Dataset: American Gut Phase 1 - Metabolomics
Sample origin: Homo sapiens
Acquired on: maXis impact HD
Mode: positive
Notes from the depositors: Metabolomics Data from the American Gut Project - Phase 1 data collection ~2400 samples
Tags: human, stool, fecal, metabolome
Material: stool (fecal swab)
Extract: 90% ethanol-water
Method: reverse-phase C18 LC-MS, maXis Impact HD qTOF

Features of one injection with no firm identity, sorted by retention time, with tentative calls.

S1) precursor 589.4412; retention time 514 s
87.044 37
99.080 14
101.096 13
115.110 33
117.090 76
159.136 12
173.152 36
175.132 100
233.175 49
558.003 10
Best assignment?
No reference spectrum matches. No formula scored well. Small ions: 101.096 C6H13O+, 87.044 C4H7O2+.

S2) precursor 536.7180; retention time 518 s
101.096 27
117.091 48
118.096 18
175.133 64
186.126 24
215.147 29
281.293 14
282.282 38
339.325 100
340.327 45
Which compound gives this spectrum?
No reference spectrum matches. No formula scored well. Small ions: 117.091 C6H13O2+, 101.096 C6H13O+.

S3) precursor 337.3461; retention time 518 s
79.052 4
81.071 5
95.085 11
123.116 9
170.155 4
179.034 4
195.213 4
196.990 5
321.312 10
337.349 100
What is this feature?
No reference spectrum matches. No formula scored well. Small ions: 123.116 C9H15+, 95.085 C7H11+.

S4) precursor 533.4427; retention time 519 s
87.045 6 C4H7O2+
115.077 4
117.094 25
133.087 5
186.123 5
215.143 4
233.177 6
282.275 9
339.324 100 C22H43O2+
340.329 38
What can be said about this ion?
Ion C30H61O7+, likely [M+H]+ of C30H60O7; structure open. This scan alone may not settle the call.
Structure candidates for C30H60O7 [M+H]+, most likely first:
CCCCCCCCCCCCCCCCCCCC(=O)OCCOCCOCCOCCOCCO (in silico), p=16%
something else, p=84%

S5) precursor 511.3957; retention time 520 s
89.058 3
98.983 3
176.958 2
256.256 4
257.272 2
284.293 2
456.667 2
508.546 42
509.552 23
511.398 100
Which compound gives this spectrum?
Ion formula probably C28H56NaO6+. This scan alone may not settle the call.

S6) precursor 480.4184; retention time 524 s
85.098 4
87.043 4
98.984 100 H4O4P+
100.989 6
267.171 9 C12H28O4P+
268.179 10
339.295 5
435.357 7 C24H52O4P+ (loss of C2H7N)
436.362 11
437.366 6
Identity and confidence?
Ion C26H59NO4P+, likely [M+NH4]+ of C26H55O4P; structure open.
Structure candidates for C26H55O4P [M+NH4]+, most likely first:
didodecyl ethyl phosphate, CCCCCCCCCCCCOP(=O)(OCC)OCCCCCCCCCCCC, p=30%
something else, p=70%

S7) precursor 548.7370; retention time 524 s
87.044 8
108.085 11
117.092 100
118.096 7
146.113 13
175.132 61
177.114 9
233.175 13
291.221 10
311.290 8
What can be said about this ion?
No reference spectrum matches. No formula scored well. Small ions: 117.092 C6H13O2+, 87.044 C4H7O2+.

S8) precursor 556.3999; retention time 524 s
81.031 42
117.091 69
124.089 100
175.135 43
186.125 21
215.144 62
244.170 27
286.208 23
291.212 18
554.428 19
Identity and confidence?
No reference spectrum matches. No formula scored well.

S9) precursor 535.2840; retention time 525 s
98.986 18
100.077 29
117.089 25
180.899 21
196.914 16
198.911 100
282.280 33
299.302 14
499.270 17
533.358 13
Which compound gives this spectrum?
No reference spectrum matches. No formula scored well.

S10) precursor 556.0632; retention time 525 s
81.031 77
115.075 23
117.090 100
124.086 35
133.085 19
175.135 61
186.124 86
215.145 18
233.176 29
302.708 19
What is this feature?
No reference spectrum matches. No formula scored well. Small ions: 124.086 C6H10N3+.

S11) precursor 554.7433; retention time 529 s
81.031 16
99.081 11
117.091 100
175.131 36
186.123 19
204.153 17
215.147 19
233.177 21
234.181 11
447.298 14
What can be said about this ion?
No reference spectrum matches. No formula scored well. Small ions: 117.091 C6H13O2+, 99.081 C6H11O+.

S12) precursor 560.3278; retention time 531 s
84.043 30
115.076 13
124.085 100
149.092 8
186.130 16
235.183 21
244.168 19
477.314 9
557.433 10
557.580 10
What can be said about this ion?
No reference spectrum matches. No formula scored well. Small ions: 149.092 C5H13N2O3+, 84.043 C4H6NO+. Commonly read as 84.043 (glutamate or glutamine fragment), though other structures fit.

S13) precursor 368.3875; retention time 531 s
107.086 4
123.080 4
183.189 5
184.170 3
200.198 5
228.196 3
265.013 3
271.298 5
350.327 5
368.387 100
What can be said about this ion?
Ion formula probably C24H50NO+. This scan alone may not settle the call.

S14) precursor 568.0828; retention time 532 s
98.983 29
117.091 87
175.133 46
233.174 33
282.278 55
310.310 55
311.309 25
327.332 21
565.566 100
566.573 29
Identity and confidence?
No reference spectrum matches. No formula scored well.

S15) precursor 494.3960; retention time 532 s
98.984 100 H4O4P+
155.015 3
177.111 4
267.173 16
435.359 17 C24H52O4P+ (loss of C2H5NO)
436.328 2
436.366 5
453.331 2
457.342 4
480.028 3
Best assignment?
Ion formula probably C26H57NO5P+. This scan alone may not settle the call.

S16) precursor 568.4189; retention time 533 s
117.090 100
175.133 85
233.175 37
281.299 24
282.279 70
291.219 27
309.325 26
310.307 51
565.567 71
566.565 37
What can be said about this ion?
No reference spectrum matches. No formula scored well.

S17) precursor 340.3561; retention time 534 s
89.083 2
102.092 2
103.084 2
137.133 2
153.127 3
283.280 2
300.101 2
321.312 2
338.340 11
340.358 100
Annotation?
Ion formula probably C22H46NO+. This scan alone may not settle the call.

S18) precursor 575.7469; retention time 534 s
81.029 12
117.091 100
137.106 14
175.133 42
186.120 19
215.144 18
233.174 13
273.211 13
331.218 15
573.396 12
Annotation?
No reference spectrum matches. No formula scored well. Small ions: 117.091 C6H13O2+.

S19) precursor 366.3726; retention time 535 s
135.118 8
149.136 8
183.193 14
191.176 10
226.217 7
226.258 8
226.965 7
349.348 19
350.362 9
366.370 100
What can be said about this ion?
Ion formula probably C24H48NO+. This scan alone may not settle the call.

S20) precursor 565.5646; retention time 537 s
117.091 50 C6H13O2+
175.133 42
233.173 30
282.279 82 C18H36NO+
283.282 16
299.309 17
310.311 68 C20H40NO+
311.313 17
327.334 21
565.567 100 C36H73N2O2+ precursor
Identity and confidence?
Likely N-[2-(hexadecanoylamino)ethyl]octadecanamide, CCCCCCCCCCCCCCCCCC(=O)NCCNC(=O)CCCCCCCCCCCCCCC or a close isomer (C36H72N2O2, [M+H]+). Likely class: Fatty Acyls.
Structure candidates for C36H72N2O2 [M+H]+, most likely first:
N-[2-(hexadecanoylamino)ethyl]octadecanamide, CCCCCCCCCCCCCCCCCC(=O)NCCNC(=O)CCCCCCCCCCCCCCC, p=77%
something else, p=23%

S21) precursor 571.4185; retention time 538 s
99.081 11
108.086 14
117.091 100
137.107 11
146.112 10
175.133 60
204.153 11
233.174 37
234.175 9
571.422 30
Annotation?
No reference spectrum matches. No formula scored well. Small ions: 137.107 C8H13N2+, 99.081 C6H11O+.

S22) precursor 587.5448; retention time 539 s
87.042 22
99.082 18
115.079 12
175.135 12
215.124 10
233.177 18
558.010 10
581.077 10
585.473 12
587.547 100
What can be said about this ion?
Ion formula probably C36H72N2NaO2+. Another ion of the same compound would help confirm this.

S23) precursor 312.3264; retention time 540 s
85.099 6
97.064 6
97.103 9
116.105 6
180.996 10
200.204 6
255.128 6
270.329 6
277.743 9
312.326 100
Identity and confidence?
Ion formula probably C20H42NO+. This scan alone may not settle the call.

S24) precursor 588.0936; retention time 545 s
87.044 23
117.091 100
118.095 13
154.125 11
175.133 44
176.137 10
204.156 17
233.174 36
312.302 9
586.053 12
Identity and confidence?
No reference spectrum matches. No formula scored well. Small ions: 87.044 C4H7O2+.

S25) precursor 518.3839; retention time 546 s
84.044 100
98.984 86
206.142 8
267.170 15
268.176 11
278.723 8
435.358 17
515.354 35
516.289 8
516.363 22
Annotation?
Ion formula probably C31H52NO5+. Some main peaks are unassigned, so the spectrum may be mixed.

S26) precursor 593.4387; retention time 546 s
81.031 17
117.092 100 C6H13O2+
175.133 90 C9H19O3+
203.129 19 C13H17NO+•
215.146 26
233.171 24
244.166 40
255.151 16
310.305 18
313.269 22
Best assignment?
Tentatively the lipid HexCer 24:1;O3 (C30H57NO9, [M+NH4]+). This scan alone may not settle the call.

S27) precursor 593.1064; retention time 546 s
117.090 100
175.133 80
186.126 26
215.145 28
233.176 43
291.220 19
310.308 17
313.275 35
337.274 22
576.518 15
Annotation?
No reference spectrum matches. No formula scored well.

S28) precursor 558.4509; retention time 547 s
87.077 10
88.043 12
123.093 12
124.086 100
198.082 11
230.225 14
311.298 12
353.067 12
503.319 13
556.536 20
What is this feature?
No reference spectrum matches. No formula scored well. Small ions: 124.086 C6H10N3+.

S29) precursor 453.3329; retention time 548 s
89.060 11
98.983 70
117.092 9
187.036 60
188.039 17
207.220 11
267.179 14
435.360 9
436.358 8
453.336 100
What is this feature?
Ion formula probably C30H45O3+. This scan alone may not settle the call. Some main peaks are unassigned, so the spectrum may be mixed.

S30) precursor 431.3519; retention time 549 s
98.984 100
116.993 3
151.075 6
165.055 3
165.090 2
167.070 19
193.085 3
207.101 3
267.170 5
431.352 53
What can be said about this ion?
Ion formula probably C28H47O3+. This scan alone may not settle the call. Some main peaks are unassigned, so the spectrum may be mixed.
